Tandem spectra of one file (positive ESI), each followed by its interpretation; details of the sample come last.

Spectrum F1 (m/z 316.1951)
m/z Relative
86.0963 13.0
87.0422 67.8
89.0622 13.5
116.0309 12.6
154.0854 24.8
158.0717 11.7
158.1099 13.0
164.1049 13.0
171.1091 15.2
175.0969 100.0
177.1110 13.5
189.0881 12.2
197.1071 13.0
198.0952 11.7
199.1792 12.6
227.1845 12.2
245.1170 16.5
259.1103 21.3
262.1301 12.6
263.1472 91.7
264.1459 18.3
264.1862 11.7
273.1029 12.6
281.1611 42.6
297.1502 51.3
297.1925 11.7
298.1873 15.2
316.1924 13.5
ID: Fragments with one fitting formula: 154.0854 C8H12NO2+, 86.0963 C5H12N+. It comes off at 2.6 min.

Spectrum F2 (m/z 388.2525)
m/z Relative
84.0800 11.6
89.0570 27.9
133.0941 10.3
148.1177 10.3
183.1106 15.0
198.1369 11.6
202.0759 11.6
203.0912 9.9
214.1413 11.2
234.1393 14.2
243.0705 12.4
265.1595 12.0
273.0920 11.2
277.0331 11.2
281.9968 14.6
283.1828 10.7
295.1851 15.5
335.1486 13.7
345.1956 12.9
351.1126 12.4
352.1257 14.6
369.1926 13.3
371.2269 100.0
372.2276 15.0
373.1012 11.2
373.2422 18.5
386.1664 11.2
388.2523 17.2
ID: Fragments with one fitting formula: 84.0800 C5H10N+. It comes off at 2.6 min.

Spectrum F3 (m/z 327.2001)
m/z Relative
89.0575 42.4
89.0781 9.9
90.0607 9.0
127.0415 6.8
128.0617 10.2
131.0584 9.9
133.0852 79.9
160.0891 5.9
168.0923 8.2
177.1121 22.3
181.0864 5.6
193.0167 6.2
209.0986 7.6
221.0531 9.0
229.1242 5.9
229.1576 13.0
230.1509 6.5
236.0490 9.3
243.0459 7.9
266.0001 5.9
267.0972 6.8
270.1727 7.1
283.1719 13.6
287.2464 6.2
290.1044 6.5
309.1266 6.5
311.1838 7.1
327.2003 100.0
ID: C14H30O8, seen as [M+H]+; assigned to heptaethylene glycol, OCCOCCOCCOCCOCCOCCOCCO. It comes off at 2.7 min.

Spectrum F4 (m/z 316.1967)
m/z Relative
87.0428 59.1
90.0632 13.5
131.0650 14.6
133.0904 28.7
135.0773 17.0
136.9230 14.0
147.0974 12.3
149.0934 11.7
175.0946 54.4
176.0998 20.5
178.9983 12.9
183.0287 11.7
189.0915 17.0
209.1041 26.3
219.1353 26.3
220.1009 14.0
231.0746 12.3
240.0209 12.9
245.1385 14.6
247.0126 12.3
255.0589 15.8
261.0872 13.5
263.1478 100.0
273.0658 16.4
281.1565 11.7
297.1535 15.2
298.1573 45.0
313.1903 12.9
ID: Fragments with one fitting formula: 87.0428 C4H7O2+. It comes off at 2.7 min.

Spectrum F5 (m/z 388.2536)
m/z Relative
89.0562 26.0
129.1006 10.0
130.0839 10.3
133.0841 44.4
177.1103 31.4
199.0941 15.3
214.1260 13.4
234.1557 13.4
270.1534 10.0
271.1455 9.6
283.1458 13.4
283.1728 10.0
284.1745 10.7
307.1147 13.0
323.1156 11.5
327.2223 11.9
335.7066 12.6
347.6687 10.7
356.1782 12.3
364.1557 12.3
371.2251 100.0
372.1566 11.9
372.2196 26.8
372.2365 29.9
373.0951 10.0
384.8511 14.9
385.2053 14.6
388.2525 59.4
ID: Tentative composition C16H38NO9+. It comes off at 2.7 min.

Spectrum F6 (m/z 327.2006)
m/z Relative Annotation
85.0260 2.5
87.0456 3.3
89.0584 38.5 C4H9O2+
90.0629 5.0
100.0762 3.0
129.0393 2.5
133.0845 39.4 C6H13O3+
151.1016 3.3
152.0686 2.6
154.0877 7.0
172.0936 2.6
177.1083 14.5
194.0663 2.7
197.1214 3.5
221.1368 10.2 C10H21O5+
222.1525 2.9
239.1518 3.2
240.1041 3.8
281.0411 2.5
281.1364 3.5
283.1800 6.5
284.1879 3.1
292.8956 3.2
307.6637 2.5
309.1432 5.7
315.0843 2.5
320.1826 2.9
327.1998 100.0 C14H31O8+ precursor
ID: [M+H]+ of C14H30O8; best candidate, uncertain: heptaethylene glycol, OCCOCCOCCOCCOCCOCCOCCO. Class: Organooxygen compounds. This scan alone may not settle the call. Confidence 0.57. It comes off at 2.7 min.
Ranked candidates for C14H30O8 [M+H]+: heptaethylene glycol, OCCOCCOCCOCCOCCOCCOCCO: 57% | other: 43%

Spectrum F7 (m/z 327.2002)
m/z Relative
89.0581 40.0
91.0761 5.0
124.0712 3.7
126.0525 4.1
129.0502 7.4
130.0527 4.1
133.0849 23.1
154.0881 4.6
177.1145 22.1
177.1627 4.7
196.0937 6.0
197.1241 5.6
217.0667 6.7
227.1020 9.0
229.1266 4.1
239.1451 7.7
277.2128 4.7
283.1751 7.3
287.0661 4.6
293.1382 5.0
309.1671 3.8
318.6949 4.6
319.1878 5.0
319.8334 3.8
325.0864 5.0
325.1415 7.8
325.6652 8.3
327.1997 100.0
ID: C14H30O8, seen as [M+H]+; assigned to heptaethylene glycol, OCCOCCOCCOCCOCCOCCOCCO. It comes off at 2.7 min.

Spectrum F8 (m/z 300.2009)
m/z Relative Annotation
80.9456 6.1
84.0788 3.7
84.9576 3.5
89.0586 26.1 C4H9O2+
96.9100 3.0
100.0668 5.0
104.0441 5.9
105.0303 2.7
120.0780 2.5
133.0830 20.4
154.0913 4.1
154.1091 2.8
174.0697 2.8
177.1130 8.4
182.0799 2.4
185.1947 2.7
194.1232 3.1
207.1075 4.0
238.1569 2.5
239.1497 2.5
239.9989 3.1
248.0520 3.7
259.0345 3.4
261.0737 4.5
276.9562 4.0
283.1736 100.0 C12H27O7+
284.1687 9.9 C11H26NO7+
285.1769 4.1
ID: [M+NH4]+ of C12H26O7; best candidate, uncertain: Hexaethylene glycol, OCCOCCOCCOCCOCCOCCO. Confidence 0.57. It comes off at 2.7 min.
Ranked candidates for C12H26O7 [M+NH4]+: Hexaethylene glycol, OCCOCCOCCOCCOCCOCCO: 57% | other: 43%

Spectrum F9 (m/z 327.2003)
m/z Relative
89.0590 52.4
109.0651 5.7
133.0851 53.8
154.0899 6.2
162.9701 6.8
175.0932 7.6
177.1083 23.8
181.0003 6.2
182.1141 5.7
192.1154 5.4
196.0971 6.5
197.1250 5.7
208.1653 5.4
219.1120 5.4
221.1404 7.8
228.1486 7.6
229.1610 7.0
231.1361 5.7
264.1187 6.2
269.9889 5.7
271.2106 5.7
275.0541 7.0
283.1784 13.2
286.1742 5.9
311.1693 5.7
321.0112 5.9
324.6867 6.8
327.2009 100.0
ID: [M+H]+ of C14H30O8; best candidate, uncertain: heptaethylene glycol, OCCOCCOCCOCCOCCOCCOCCO. It comes off at 2.7 min.

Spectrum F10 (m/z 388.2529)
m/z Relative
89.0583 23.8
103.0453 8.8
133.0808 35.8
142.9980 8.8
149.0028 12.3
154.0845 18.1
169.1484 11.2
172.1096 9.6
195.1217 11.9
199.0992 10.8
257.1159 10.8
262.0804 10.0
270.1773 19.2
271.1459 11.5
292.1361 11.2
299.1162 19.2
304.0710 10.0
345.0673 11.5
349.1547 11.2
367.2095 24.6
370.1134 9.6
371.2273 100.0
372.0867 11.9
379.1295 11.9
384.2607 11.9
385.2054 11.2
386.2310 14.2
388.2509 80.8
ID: Tentative composition C16H38NO9+. It comes off at 2.7 min.

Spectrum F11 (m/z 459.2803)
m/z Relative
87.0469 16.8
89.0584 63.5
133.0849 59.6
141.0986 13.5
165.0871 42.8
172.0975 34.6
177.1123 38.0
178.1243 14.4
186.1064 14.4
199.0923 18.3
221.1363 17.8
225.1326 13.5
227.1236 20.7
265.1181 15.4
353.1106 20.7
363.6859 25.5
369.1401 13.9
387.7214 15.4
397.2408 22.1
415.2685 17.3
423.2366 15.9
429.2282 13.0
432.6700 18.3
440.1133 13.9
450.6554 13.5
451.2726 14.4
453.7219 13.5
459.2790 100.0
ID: [M+H]+ of C20H42O11; best candidate, uncertain: decaethylene glycol, OCCOCCOCCOCCOCCOCCOCCOCCOCCOCCO. Some main peaks are unassigned, so the spectrum may be mixed. It comes off at 2.7 min.

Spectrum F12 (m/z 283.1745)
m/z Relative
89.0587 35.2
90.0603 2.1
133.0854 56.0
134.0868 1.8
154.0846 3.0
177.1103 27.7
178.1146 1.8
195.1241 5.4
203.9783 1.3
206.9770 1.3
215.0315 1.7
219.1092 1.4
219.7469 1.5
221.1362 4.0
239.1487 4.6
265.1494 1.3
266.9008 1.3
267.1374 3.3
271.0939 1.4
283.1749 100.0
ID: Formula candidates: C12H27O7+ (score 0.77, explains 48%). Top candidate: [M+H]+ of C12H26O7. Assuming C12H27O7+: fragments: 221.1362 C10H21O5+, 177.1103 C8H17O4+, 133.0854 C6H13O3+, 89.0587 C4H9O2+. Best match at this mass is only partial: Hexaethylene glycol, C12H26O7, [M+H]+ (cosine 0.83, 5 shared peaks). It comes off at 2.7 min.

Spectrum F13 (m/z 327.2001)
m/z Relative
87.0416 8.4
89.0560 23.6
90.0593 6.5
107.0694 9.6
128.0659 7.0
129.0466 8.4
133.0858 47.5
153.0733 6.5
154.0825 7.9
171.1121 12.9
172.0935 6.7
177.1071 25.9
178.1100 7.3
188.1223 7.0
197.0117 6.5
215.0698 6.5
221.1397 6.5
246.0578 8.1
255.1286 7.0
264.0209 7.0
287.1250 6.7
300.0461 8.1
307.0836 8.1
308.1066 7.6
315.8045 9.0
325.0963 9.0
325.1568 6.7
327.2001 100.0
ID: [M+H]+ of C14H30O8; best candidate, uncertain: heptaethylene glycol, OCCOCCOCCOCCOCCOCCOCCO. It comes off at 2.8 min.

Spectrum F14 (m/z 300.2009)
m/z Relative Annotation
89.0583 10.2 C4H9O2+
129.1016 2.2
131.0691 2.2
132.0913 2.0
133.0821 10.7
154.0863 3.0
170.0794 2.1
171.0657 2.2
177.1106 8.0
178.9900 2.1
179.0696 2.5
197.1261 2.7
209.0775 2.0
215.0210 3.5
216.1188 2.7
221.0930 2.1
222.0859 2.7
228.1567 2.0
283.1733 100.0 C12H27O7+
283.2725 2.6
284.1812 12.7
285.1887 2.4
300.2001 2.7 C12H30NO7+ precursor
ID: [M+NH4]+ of C12H26O7; best candidate, uncertain: Hexaethylene glycol, OCCOCCOCCOCCOCCOCCO. Confidence 0.57. It comes off at 2.8 min.

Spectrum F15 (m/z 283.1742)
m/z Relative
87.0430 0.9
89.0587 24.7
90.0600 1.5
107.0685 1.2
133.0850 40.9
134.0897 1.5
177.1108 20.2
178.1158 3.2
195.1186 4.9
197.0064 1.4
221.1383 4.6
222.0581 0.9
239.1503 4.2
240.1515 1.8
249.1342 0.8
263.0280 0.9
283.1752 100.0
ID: Formula candidates: C12H27O7+ (score 0.59, explains 45%). Top candidate: [M+H]+ of C12H26O7. Assuming C12H27O7+: fragments: 177.1108 C8H17O4+, 133.0850 C6H13O3+, 89.0587 C4H9O2+. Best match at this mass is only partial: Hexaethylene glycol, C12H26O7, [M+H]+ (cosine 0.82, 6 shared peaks). It comes off at 2.8 min.

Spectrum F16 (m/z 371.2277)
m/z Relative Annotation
89.0588 33.1 C4H9O2+
91.0651 5.8
111.0841 11.4
133.0854 58.3 C6H13O3+
177.1091 24.5
178.1122 4.6
179.0735 5.8
186.1219 10.2
197.0231 6.5
221.1295 6.0
228.1464 5.8
232.9922 5.1
235.0200 6.0
242.9960 4.6
247.0881 6.6
285.1854 4.3
289.1296 5.6
304.8510 5.5
309.1930 5.6
327.1924 5.6
328.2074 4.6
342.1459 6.3
350.0479 4.9
350.1892 4.9
355.1123 5.6
357.7114 5.6
366.2284 6.0
371.2266 100.0 C16H35O9+ precursor
ID: Composition C16H35O9+; not identified further. This scan alone may not settle the call. Confidence 0.93. It comes off at 2.8 min.

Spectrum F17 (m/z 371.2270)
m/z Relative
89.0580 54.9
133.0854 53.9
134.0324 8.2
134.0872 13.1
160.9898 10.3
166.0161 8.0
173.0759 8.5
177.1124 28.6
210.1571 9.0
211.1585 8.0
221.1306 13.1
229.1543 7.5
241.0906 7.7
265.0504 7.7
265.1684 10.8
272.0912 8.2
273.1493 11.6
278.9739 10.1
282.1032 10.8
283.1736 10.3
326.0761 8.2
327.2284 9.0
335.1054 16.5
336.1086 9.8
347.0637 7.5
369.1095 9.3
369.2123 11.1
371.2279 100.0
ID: Fragments with one fitting formula: 133.0854 C6H13O3+. It comes off at 2.8 min.

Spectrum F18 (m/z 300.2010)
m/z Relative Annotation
89.0575 16.1
133.0836 16.2
177.1108 6.6
283.1742 100.0 C12H27O7+
284.1786 15.2
285.1888 2.1
300.2014 5.5 C12H30NO7+ precursor
ID: Tentative composition C12H30NO7+. Another ion of the same compound would help confirm this. Confidence 0.81. It comes off at 2.8 min.

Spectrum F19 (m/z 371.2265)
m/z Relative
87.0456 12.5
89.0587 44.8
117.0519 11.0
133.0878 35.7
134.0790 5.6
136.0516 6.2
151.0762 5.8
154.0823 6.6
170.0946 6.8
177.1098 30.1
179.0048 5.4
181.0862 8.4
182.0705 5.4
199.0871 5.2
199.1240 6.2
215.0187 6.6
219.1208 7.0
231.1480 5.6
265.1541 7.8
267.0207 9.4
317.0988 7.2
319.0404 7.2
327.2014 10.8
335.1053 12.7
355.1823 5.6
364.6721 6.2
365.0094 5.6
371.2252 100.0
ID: Tentative composition C16H35O9+. It comes off at 2.8 min.

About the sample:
Organism listed for the study: Sediment community
Acquired on: maXis
Material: sediment extract
Method: maXis
Extract: methanol
Study: Standards and Controls Relating to Belizean Sediment Metabolome Analysis
